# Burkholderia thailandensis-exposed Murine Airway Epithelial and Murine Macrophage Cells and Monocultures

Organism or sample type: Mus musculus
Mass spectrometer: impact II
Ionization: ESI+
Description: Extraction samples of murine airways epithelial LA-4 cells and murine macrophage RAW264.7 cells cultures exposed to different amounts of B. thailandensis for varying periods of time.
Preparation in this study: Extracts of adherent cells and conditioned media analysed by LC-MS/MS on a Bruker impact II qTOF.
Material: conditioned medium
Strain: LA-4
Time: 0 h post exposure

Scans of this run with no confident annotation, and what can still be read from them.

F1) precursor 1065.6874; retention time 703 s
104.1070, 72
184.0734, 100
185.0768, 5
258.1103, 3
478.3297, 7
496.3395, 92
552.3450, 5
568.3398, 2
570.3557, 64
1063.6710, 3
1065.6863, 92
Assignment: Tentatively the lipid LPC 18:1 (C26H52NO7P, [2M+Na]+). Another ion of the same compound would help confirm this. (p = 0.51).
Peaks:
- 104.1070 C5H14NO+
- 1065.6863 C52H104N2NaO14P2+ (precursor)

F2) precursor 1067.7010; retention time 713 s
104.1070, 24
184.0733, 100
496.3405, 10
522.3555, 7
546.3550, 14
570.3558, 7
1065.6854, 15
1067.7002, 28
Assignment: Tentatively the lipid LPC 19:2 (C27H52NO7P, [2M+H]+). Another ion of the same compound would help confirm this. (p = 0.78).
Peaks:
- 104.1070 C5H14NO+
- 184.0733 C5H15NO4P+
- 496.3405 C24H51NO7P+
- 1067.7002 C54H105N2O14P2+ (precursor)

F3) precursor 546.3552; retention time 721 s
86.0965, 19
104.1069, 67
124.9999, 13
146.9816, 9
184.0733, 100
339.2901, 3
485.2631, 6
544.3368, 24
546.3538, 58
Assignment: Probably LPC 20:3, C28H52NO7P, as [M+H]+. (p = 0.71).
Peaks:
- 86.0965 C5H12N+
- 104.1069 C5H14NO+
- 124.9999 C2H6O4P+
- 184.0733 C5H15NO4P+
- 546.3538 C28H53NO7P+ (precursor)

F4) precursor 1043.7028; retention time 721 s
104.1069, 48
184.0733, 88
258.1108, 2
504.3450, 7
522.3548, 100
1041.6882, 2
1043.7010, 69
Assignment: Composition C52H105N2O14P2+; not identified further. (p = 0.99).
Peaks:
- 104.1069 C5H14NO+
- 184.0733 C5H15NO4P+
- 504.3450 C26H51NO6P+
- 1043.7010 C52H105N2O14P2+ (precursor)

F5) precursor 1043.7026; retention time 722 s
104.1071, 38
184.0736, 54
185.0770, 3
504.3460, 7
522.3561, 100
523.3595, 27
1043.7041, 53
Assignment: Composition C52H105N2O14P2+; not identified further.

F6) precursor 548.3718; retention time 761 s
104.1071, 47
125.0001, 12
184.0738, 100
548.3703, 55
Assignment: Probably LPC 20:2, C28H54NO7P, as [M+H]+. (p = 0.74).
Peaks:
- 104.1071 C5H14NO+
- 125.0001 C2H6O4P+
- 184.0738 C5H15NO4P+
- 548.3703 C28H55NO7P+ (precursor)

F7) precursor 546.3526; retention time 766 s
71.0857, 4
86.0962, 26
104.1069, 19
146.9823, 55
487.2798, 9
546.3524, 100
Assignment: Likely formula C26H54NO7P ([M+Na]+, ion C26H54NNaO7P+). (p = 0.79).
Peaks:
- 71.0857 C5H11+
- 86.0962 C5H12N+
- 104.1069 C5H14NO+
- 146.9823 C2H5NaO4P+
- 487.2798 C23H45NaO7P+ (C3H9N lost)
- 546.3524 C26H54NNaO7P+ (precursor)

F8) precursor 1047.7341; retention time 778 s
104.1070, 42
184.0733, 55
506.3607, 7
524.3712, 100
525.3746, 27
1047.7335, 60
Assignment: Composition C52H109N2O14P2+; not identified further.

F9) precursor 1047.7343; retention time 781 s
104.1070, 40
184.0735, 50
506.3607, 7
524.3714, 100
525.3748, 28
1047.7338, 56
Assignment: Composition C52H109N2O14P2+; not identified further.

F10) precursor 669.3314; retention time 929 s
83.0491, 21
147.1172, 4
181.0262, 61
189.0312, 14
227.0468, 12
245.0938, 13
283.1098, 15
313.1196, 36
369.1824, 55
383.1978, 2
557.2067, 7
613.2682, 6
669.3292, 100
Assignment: Likely formula C34H54O9P2 ([M+H]+, ion C34H55O9P2+). A better scan would help confirm this. (p = 0.79).
Peaks:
- 83.0491 C5H7O+
- 147.1172 C11H15+
- 181.0262 C5H10O5P+
- 189.0312 C7H10O4P+
- 227.0468 C10H12O4P+
- 245.0938 C11H18O4P+
- 283.1098 C14H20O4P+
- 313.1196 C15H22O5P+
- 369.1824 C19H30O5P+
- 557.2067 C26H39O9P2+ (C8H16 lost)
- 613.2682 C30H47O9P2+ (C4H8 lost)
- 669.3292 C34H55O9P2+ (precursor)
Possible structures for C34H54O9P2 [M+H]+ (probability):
- COP(=O)(OCC1(CO)COP(=O)(Oc2ccc(C(C)(C)C)cc2C(C)(C)C)OC1)Oc1ccc(C(C)(C)C)cc1C(C)(C)C (in silico) (15%)
- something else (85%)

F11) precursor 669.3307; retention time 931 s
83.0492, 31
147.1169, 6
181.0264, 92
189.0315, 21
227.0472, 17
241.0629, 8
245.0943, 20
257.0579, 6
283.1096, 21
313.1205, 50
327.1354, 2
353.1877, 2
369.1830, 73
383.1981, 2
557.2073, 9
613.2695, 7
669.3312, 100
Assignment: Likely formula C34H54O9P2 ([M+H]+, ion C34H55O9P2+). A better scan would help confirm this. (p = 0.79).
Peaks:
- 83.0492 C5H7O+
- 147.1169 C11H15+
- 181.0264 C5H10O5P+
- 189.0315 C7H10O4P+
- 227.0472 C10H12O4P+
- 241.0629 C11H14O4P+
- 245.0943 C11H18O4P+
- 257.0579 C11H14O5P+
- 283.1096 C14H20O4P+
- 313.1205 C15H22O5P+
- 369.1830 C19H30O5P+
- 557.2073 C26H39O9P2+ (C8H16 lost)
- 613.2695 C30H47O9P2+ (C4H8 lost)
- 669.3312 C34H55O9P2+ (precursor)
Possible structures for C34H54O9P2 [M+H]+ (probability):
- COP(=O)(OCC1(CO)COP(=O)(Oc2ccc(C(C)(C)C)cc2C(C)(C)C)OC1)Oc1ccc(C(C)(C)C)cc1C(C)(C)C (in silico) (15%)
- something else (85%)

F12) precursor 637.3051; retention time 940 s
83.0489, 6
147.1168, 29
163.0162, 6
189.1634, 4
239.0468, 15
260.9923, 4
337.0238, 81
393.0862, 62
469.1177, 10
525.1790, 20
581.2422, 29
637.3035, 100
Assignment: Tentatively CC(C)(C)c1ccc(OP2(=O)OCC3(CO2)COP(=O)(Oc2ccc(C(C)(C)C)cc2C(C)(C)C)OC3)c(C(C)(C)C)c1 (C33H50O8P2, [M+H]+). (p = 0.64).
Peaks:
- 83.0489 C5H7O+
- 147.1168 C11H15+
- 163.0162 C5H8O4P+
- 189.1634 C14H21+
- 239.0468 C11H12O4P+
- 260.9923 C5H11O8P2+
- 337.0238 C11H15O8P2+
- 393.0862 C15H23O8P2+
- 469.1177 C21H27O8P2+ (C12H24 lost)
- 525.1790 C25H35O8P2+ (C8H16 lost)
- 581.2422 C29H43O8P2+ (C4H8 lost)
- 637.3035 C33H51O8P2+ (precursor)
Possible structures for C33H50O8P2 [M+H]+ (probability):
- CC(C)(C)c1ccc(OP2(=O)OCC3(CO2)COP(=O)(Oc2ccc(C(C)(C)C)cc2C(C)(C)C)OC3)c(C(C)(C)C)c1 (64%)
- something else (36%)

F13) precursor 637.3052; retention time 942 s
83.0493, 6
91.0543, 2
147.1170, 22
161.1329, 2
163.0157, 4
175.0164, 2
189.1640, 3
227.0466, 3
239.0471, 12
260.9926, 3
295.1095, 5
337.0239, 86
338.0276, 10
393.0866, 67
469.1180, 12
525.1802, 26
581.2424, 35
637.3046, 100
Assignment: Tentatively CC(C)(C)c1ccc(OP2(=O)OCC3(CO2)COP(=O)(Oc2ccc(C(C)(C)C)cc2C(C)(C)C)OC3)c(C(C)(C)C)c1 (C33H50O8P2, [M+H]+). (p = 0.63).
Peaks:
- 83.0493 C5H7O+
- 147.1170 C11H15+
- 163.0157 C5H8O4P+
- 239.0471 C11H12O4P+
- 295.1095 C15H20O4P+
- 337.0239 C11H15O8P2+
- 393.0866 C15H23O8P2+
- 469.1180 C21H27O8P2+ (C12H24 lost)
- 525.1802 C25H35O8P2+ (C8H16 lost)
- 581.2424 C29H43O8P2+ (C4H8 lost)
- 637.3046 C33H51O8P2+ (precursor)
Possible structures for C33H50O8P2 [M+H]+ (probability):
- CC(C)(C)c1ccc(OP2(=O)OCC3(CO2)COP(=O)(Oc2ccc(C(C)(C)C)cc2C(C)(C)C)OC3)c(C(C)(C)C)c1 (63%)
- something else (37%)

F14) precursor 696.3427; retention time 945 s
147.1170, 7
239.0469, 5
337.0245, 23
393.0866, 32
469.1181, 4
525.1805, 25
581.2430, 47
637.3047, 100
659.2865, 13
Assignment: Fragments with one fitting formula: 147.1170 C11H15+. Candidate ion formulas, none certain: C44H46N3O5+ (87% of fragment height). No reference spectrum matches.

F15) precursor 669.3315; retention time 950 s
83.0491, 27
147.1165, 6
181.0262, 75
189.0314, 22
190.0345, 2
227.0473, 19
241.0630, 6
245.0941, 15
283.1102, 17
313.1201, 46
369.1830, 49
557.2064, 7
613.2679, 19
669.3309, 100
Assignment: Likely formula C34H54O9P2 ([M+H]+, ion C34H55O9P2+). (p = 0.83).
Peaks:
- 83.0491 C5H7O+
- 147.1165 C11H15+
- 181.0262 C5H10O5P+
- 189.0314 C7H10O4P+
- 227.0473 C10H12O4P+
- 241.0630 C11H14O4P+
- 245.0941 C11H18O4P+
- 283.1102 C14H20O4P+
- 313.1201 C15H22O5P+
- 369.1830 C19H30O5P+
- 557.2064 C26H39O9P2+ (C8H16 lost)
- 613.2679 C30H47O9P2+ (C4H8 lost)
- 669.3309 C34H55O9P2+ (precursor)
Possible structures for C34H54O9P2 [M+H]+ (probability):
- COP(=O)(OCC1(CO)COP(=O)(Oc2ccc(C(C)(C)C)cc2C(C)(C)C)OC1)Oc1ccc(C(C)(C)C)cc1C(C)(C)C (in silico) (19%)
- something else (81%)
